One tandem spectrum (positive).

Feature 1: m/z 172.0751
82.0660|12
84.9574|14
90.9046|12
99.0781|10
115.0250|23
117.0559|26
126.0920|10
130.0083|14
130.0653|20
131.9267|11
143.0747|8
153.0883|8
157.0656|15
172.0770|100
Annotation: Neutral losses: C2H2O to 130.0653. Fragments with one fitting formula: 130.0653 C9H8N+. No formula scored well. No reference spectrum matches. It comes off at 3.4 min.

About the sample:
Species: Homo sapiens
MS platform: maXis 4G
Preparation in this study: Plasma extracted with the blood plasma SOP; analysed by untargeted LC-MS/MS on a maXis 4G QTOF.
Material: blood plasma
Clinical group: liver cirrhosis
Dataset: Nobel twin study blood plasma
